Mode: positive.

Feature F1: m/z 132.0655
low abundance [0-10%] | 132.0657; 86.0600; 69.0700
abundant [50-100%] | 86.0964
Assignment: Best ion formula, uncertain: C5H10NO3+. The call may need more than this one scan. Some main peaks are unassigned, so the spectrum may be mixed. The spectrum may be mixed. RT 11.7 min. Collision energy 40.

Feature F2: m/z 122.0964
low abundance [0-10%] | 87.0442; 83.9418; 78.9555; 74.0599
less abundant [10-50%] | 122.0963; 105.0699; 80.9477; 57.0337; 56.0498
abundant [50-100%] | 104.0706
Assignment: Composition C8H12N+; not identified further. The spectrum may be mixed. RT 11.7 min. Collision energy 40.

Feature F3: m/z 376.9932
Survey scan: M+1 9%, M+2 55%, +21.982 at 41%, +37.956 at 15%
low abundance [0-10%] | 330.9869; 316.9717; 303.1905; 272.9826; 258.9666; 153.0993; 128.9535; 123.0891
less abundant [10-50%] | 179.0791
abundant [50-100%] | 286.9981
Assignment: No annotation. RT 11.7 min. Collision energy 40.

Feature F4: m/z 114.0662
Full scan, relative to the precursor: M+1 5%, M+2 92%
low abundance [0-10%] | 96.0806; 79.0543; 72.0444 [C3H6NO+ loss of CH2N2]; 69.0698; 68.0495; 59.9848; 58.9317
less abundant [10-50%] | 86.0712 [C3H8N3+ loss of CO]
abundant [50-100%] | 114.0662 [precursor]
Assignment: Tentatively Creatinine, CN1CC(=O)NC1=N or a related isomer (C4H7N3O, [M+H]+). Class: Carboxylic acids and derivatives. Estimated probability 0.52. RT 11.8 min. Collision energy 40.
Ranked candidates: Creatinine, CN1CC(=O)NC1=N as [M+H]+ (0.37); Creatine, CN(CC(=O)O)C(=N)N as [M+H-H2O]+ (0.07); none of these (0.56)

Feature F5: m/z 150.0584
less abundant [10-50%] | 147.8191; 91.8735; 91.8685; 81.9110; 61.0108 [C2H5S+ loss of C3H7NO2]; 56.0258
abundant [50-100%] | 133.0316 [C5H9O2S+ loss of NH3]; 104.0526 [C4H10NS+ loss of CH2O2]; 56.0498 [C3H6N+ loss of C2H6O2S]
Assignment: Likely Methionine, CSCCC(N)C(=O)O (C5H11NO2S, [M+H]+). Class: Carboxylic acids and derivatives. Estimated probability 0.88. RT 11.8 min. Collision energy 40.
Ranked candidates for C5H11NO2S [M+H]+: Methionine, CSCCC(N)C(=O)O (0.88); none of these (0.12)

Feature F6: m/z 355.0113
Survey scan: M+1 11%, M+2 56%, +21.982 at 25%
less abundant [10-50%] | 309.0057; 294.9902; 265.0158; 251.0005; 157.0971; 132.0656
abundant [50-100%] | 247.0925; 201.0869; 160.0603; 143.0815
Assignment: Precursor loses CH2O2 to 309.0057, C2H4O2 to 294.9902. Small ions: 143.0815 C6H11N2O2+, 132.0656 C5H10NO3+. RT 11.8 min. Collision energy 40.

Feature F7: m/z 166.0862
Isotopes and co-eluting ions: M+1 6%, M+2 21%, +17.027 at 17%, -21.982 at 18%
low abundance [0-10%] | 166.0854 [precursor]; 124.0865; 117.0054; 103.0540 [C8H7+ loss of CH5NO2]; 87.0439 [C4H7O2+ loss of C5H5N]
abundant [50-100%] | 120.0807 [C8H10N+ loss of CH2O2]
Assignment: C9H12NO2+; most likely C9H11NO2 as [M+H]+. No structure assigned. Estimated probability 0.88. RT 11.8 min. Collision energy 40.
Ranked candidates for C9H11NO2 [M+H]+: Phenylalanine, NC(Cc1ccccc1)C(=O)O (0.36); none of these (0.64)

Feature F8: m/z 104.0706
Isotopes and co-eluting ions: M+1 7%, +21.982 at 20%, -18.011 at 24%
low abundance [0-10%] | 83.1151; 60.0808 [C3H10N+ loss of CO2]
less abundant [10-50%] | 104.0705 [precursor]; 86.0599 [C4H8NO+ loss of H2O]; 69.0335 [C4H5O+ loss of H2O + NH3]; 62.9819
abundant [50-100%] | 87.0441 [C4H7O2+ loss of NH3]; 58.0654 [C3H8N+ loss of CH2O2]
Assignment: C4H10NO2+; most likely C4H9NO2 as [M+H]+. No structure assigned. Estimated probability 0.86. RT 11.9 min. Collision energy 40.

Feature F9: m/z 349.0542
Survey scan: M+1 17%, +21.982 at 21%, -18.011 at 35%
low abundance [0-10%] | 337.9319; 144.9270; 98.0047; 59.0604
less abundant [10-50%] | 97.0285 [C5H5O2+]
abundant [50-100%] | 137.0458 [C5H5N4O+]
Assignment: Tentatively Inosine-5'-monophosphate, O=c1nc[nH]c2c1ncn2C1OC(COP(=O)(O)O)C(O)C1O (C10H13N4O8P, [M+H]+). Estimated probability 0.63. RT 11.9 min. Collision energy 40.
Ranked candidates for C10H13N4O8P [M+H]+: Inosine-5'-monophosphate, O=c1nc[nH]c2c1ncn2C1OC(COP(=O)(O)O)C(O)C1O (0.63); none of these (0.37)

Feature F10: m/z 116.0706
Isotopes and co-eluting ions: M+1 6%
less abundant [10-50%] | 116.0706 [precursor]
abundant [50-100%] | 70.0652 [C4H8N+ pyrrolinium (proline/pyrrolidine immonium)]
Assignment: C5H9NO2, seen as [M+H]+; assigned to Proline, O=C(O)C1CCCN1. Class: Carboxylic acids and derivatives. This scan alone may not settle the call. Estimated probability 0.90. RT 12.1 min. Collision energy 40.
Ranked candidates for C5H9NO2 [M+H]+: Proline, O=C(O)C1CCCN1 (0.90); none of these (0.10)

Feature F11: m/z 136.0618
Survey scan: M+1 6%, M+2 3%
low abundance [0-10%] | 119.0348 [C5H3N4+ loss of NH3]; 94.0398 [C4H4N3+ loss of CH2N2]
abundant [50-100%] | 136.0618 [precursor]
Assignment: Composition C5H6N5+; not identified further. Estimated probability 1.00. RT 12.1 min. Collision energy 40.

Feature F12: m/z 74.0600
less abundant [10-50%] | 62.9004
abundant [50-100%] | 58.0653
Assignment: Composition C3H8NO+; not identified further. This scan alone may not settle the call. RT 12.1 min. Collision energy 40.

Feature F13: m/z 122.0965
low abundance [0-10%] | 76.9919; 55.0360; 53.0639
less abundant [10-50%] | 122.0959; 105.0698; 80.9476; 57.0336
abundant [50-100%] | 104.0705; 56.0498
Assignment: Composition C8H12N+; not identified further. The spectrum may be mixed. RT 12.2 min. Collision energy 40.

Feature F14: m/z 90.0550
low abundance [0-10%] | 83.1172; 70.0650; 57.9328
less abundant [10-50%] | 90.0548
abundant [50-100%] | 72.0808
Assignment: Best ion formula, uncertain: C3H8NO2+. Some main peaks are unassigned, so the spectrum may be mixed. RT 12.2 min. Collision energy 40.

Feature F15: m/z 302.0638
less abundant [10-50%] | 206.0214 [C6H9NO5P+ loss of C2H8O4]; 168.0652; 150.0549 [C8H8NO2+ loss of H9O7P]; 144.0650 [C6H10NO3+ loss of C2H7O6P]; 138.0547 [C7H8NO2+ loss of CH9O7P]; 109.0278 [C6H5O2+ loss of C2H12NO7P]; 108.0443 [C6H6NO+ loss of C2H11O8P]; 98.0602 [C5H8NO+]; 84.0444 [C4H6NO+]
abundant [50-100%] | 126.0548 [C6H8NO2+ loss of C2H9O7P]
Assignment: Likely N-Acetyl-D-Glucosamine 6-Phosphate, CC(=O)NC1C(O)OC(COP(=O)(O)O)C(O)C1O (C8H16NO9P, [M+H]+). Class: Organooxygen compounds. Estimated probability 0.71. RT 12.2 min. Collision energy 40.
Ranked candidates for C8H16NO9P [M+H]+: N-Acetyl-D-Glucosamine 6-Phosphate, CC(=O)NC1C(O)OC(COP(=O)(O)O)C(O)C1O (0.71); CC(=O)NC(C=O)C(O)C(O)C(O)COP(=O)(O)O (0.03); none of these (0.26)

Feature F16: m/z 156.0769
less abundant [10-50%] | 97.0758 [C5H9N2+ loss of CHNO2]
abundant [50-100%] | 114.0663 [C4H8N3O+ loss of C2H2O]; 110.0710 [C5H8N3+ loss of CH2O2]; 58.0653 [C3H8N+ loss of C3H2N2O2]
Assignment: C6H10N3O2+; most likely C6H9N3O2 as [M+H]+. No structure assigned. Estimated probability 0.79. RT 12.2 min. Collision energy 40.
Ranked candidates for C6H9N3O2 [M+H]+: histidine, NC(Cc1c[nH]cn1)C(=O)O (0.17); none of these (0.83)

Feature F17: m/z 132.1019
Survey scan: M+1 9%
low abundance [0-10%] | 132.1022 [precursor]; 86.0601; 84.1058; 74.1058; 74.0600; 69.9251; 69.0699 [C5H9+ loss of CH5NO2]; 51.9178
abundant [50-100%] | 86.0964 [C5H12N+ loss of CH2O2]
Assignment: Tentatively Isoleucine, CCC(C)C(N)C(=O)O or a related isomer (C6H13NO2, [M+H]+). Class: Carboxylic acids and derivatives. Estimated probability 0.53. RT 12.2 min. Collision energy 40.
Ranked candidates for C6H13NO2 [M+H]+: Isoleucine, CCC(C)C(N)C(=O)O (0.53); Leucine, CC(C)CC(N)C(=O)O (0.09); Norleucine, CCCCC(N)C(=O)O (0.03); none of these (0.35)

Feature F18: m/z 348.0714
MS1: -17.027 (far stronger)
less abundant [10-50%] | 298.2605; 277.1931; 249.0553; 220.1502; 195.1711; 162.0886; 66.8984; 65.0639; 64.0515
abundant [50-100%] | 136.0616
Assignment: Best ion formula, uncertain: C10H15N5O7P+. This scan alone may not settle the call. Some main peaks are unassigned, so the spectrum may be mixed. RT 12.2 min. Collision energy 40.

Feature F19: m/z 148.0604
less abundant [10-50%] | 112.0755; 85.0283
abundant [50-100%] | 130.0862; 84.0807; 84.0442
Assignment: C5H10NO4+; most likely C5H9NO4 as [M+H]+. No structure assigned. The spectrum may be mixed. RT 12.3 min. Collision energy 40.

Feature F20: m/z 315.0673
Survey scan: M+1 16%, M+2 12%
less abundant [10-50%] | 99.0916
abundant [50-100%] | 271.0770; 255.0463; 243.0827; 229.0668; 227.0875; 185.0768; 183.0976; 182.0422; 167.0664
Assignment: Precursor loses CO2 to 271.0770, C2H4O2 to 255.0463, C3H2O3 to 229.0668. Small ions: 99.0916 C5H11N2+. RT 12.3 min. Collision energy 40.

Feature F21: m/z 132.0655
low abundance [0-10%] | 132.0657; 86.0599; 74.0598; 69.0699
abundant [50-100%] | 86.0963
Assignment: Composition C5H10NO3+; not identified further. This scan alone may not settle the call. Some main peaks are unassigned, so the spectrum may be mixed. The spectrum may be mixed. RT 12.3 min. Collision energy 40.

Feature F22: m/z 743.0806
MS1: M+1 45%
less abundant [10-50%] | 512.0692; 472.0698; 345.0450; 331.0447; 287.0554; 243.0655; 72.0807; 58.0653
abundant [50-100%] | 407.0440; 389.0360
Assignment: Small ions: 72.0807 C4H10N+, 58.0653 C3H8N+. RT 12.4 min. Collision energy 40.

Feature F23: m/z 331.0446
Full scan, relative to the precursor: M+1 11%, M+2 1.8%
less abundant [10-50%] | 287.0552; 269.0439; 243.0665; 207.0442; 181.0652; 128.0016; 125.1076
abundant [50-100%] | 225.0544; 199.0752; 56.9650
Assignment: Precursor loses CO2 to 287.0552. Small ions: 125.1076 C7H13N2+. RT 12.4 min. Collision energy 40.

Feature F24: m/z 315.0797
less abundant [10-50%] | 271.0773; 229.0670 [C5H13N2O8+ loss of C5H3Na]; 185.0770 [C4H13N2O6+ loss of C6H3NaO2]; 182.0423 [C6H9NNaO4+ loss of C4H7NO4]
abundant [50-100%] | 315.0786 [precursor]; 255.0458; 243.0827 [C6H15N2O8+ loss of C4HNa]; 227.0877 [C6H15N2O7+ loss of C4HNaO]; 183.0980; 167.0666 [C4H11N2O5+ loss of C6H5NaO3]
Assignment: Likely EDTA, O=C(O)CN(CCN(CC(=O)O)CC(=O)O)CC(=O)O (C10H16N2O8, [M+Na]+). Class: Carboxylic acids and derivatives. Estimated probability 0.75. The spectrum may be mixed. RT 12.4 min. Collision energy 40.
Ranked candidates for C10H16N2O8 [M+Na]+: EDTA, O=C(O)CN(CCN(CC(=O)O)CC(=O)O)CC(=O)O (0.75); CC(=O)ON(CCN(CC(=O)O)CC(=O)O)CC(=O)O (0.03); none of these (0.22)

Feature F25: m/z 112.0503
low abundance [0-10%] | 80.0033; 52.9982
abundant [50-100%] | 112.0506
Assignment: Composition C4H6N3O+; not identified further. This scan alone may not settle the call. RT 12.4 min. Collision energy 40.

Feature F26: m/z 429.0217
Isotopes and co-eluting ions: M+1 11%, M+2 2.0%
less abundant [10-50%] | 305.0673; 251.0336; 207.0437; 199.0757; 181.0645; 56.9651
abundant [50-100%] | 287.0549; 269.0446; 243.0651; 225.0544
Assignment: Reads as calcium adduct ion (CaC14H15NO12+). Estimated probability 0.57. RT 12.5 min. Collision energy 40.

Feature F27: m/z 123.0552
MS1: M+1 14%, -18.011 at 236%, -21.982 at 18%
low abundance [0-10%] | 106.9784; 106.0723; 105.0741; 96.0443 [C5H6NO+ loss of HCN]; 90.0988; 80.9291; 80.0495 [C5H6N+ loss of HNCO]; 75.0391; 68.0563
abundant [50-100%] | 123.0553 [precursor]
Assignment: Likely Nicotinamide, NC(=O)c1cccnc1 (C6H6N2O, [M+H]+). Class: Pyridines and derivatives. This scan alone may not settle the call. Estimated probability 0.85. RT 12.5 min. Collision energy 40.
Ranked candidates for C6H6N2O [M+H]+: Nicotinamide, NC(=O)c1cccnc1 (0.85); none of these (0.15)

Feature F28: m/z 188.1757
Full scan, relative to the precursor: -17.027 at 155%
low abundance [0-10%] | 170.1175; 153.0905; 142.1222 [C8H16NO+ loss of CH6N2]; 135.0805; 125.0962; 125.0595; 97.1011 [C7H13+ loss of C2H9N3O]
less abundant [10-50%] | 171.1489 [C9H19N2O+ loss of NH3]
abundant [50-100%] | 100.0756 [C5H10NO+ loss of C4H12N2]; 72.0808 [C4H10N+ loss of C5H12N2O]
Assignment: Tentatively N1-Acetylspermidine, CC(=O)NCCCNCCCCN or a related isomer (C9H21N3O, [M+H]+). Class: Carboximidic acids and derivatives. Estimated probability 0.69. RT 12.5 min. Collision energy 40.
Ranked candidates for C9H21N3O [M+H]+: N1-Acetylspermidine, CC(=O)NCCCNCCCCN (0.34); none of these (0.66)

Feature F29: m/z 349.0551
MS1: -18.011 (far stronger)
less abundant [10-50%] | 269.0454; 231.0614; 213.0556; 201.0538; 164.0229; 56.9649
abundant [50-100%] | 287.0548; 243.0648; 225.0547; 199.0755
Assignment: No confident match or formula. RT 12.5 min. Collision energy 40.

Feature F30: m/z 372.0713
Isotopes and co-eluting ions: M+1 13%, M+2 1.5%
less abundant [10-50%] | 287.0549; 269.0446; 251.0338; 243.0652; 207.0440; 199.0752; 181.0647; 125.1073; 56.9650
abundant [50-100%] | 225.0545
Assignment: Reads as calcium adduct ion (CaC12H18N3O8+). Estimated probability 0.75. RT 12.5 min. Collision energy 40.

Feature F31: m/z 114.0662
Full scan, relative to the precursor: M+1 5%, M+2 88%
low abundance [0-10%] | 96.0806; 79.0543; 72.0437 [C3H6NO+ loss of CH2N2]; 69.0698; 68.0496
less abundant [10-50%] | 86.0713 [C3H8N3+ loss of CO]
abundant [50-100%] | 114.0662 [precursor]
Assignment: Tentatively Creatinine, CN1CC(=O)NC1=N or a related isomer (C4H7N3O, [M+H]+). Class: Carboxylic acids and derivatives. Estimated probability 0.53. RT 12.6 min. Collision energy 40.
Ranked candidates: Creatinine, CN1CC(=O)NC1=N as [M+H]+ (0.37); Creatine, CN(CC(=O)O)C(=N)N as [M+H-H2O]+ (0.07); none of these (0.56)

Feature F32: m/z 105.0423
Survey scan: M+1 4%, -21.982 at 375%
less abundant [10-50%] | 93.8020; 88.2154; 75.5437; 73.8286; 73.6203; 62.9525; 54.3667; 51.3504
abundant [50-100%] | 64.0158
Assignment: Best ion formula, uncertain: C4H6N2Na+. This scan alone may not settle the call. Some main peaks are unassigned, so the spectrum may be mixed. RT 12.6 min. Collision energy 40.

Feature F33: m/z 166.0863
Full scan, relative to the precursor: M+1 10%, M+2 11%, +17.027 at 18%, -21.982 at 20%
low abundance [0-10%] | 166.0855 [precursor]; 131.0488; 124.0873; 107.0486; 87.0438 [C4H7O2+ loss of C5H5N]; 74.8974
abundant [50-100%] | 120.0807 [C8H10N+ loss of CH2O2]
Assignment: Tentatively Phenylalanine, NC(Cc1ccccc1)C(=O)O or a related isomer (C9H11NO2, [M+H]+). Class: Carboxylic acids and derivatives. Estimated probability 0.58. RT 12.7 min. Collision energy 40.
Ranked candidates for C9H11NO2 [M+H]+: Phenylalanine, NC(Cc1ccccc1)C(=O)O (0.46); none of these (0.54)

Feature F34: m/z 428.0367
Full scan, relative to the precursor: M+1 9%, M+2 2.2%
low abundance [0-10%] | 97.0284 [C5H5O2+]
abundant [50-100%] | 136.0618 [C5H6N5+]
Assignment: Tentatively Adenosine 5'-diphosphate, Nc1ncnc2c1ncn2C1OC(COP(=O)(O)OP(=O)(O)O)C(O)C1O (C10H15N5O10P2, [M+H]+). Class: Purine nucleotides. Estimated probability 0.64. RT 12.7 min. Collision energy 40.
Ranked candidates for C10H15N5O10P2 [M+H]+: Adenosine 5'-diphosphate, Nc1ncnc2c1ncn2C1OC(COP(=O)(O)OP(=O)(O)O)C(O)C1O (0.64); Adenosine 3',5'-diphosphate, Nc1ncnc2c1ncn2C1OC(COP(=O)(O)O)C(OP(=O)(O)O)C1O (0.05); none of these (0.31)

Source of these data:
Sample origin: Homo sapiens
Acquired on: Thermo Q Exactive Plus Orbitrap
Material: peripheral blood myeloid cells
Clinical group: glioblastoma
This injection: treatment: PBMC; chromatography: HILIC; Water''s Xbridge amide (100 x 3mm, 3.5 um)
Project: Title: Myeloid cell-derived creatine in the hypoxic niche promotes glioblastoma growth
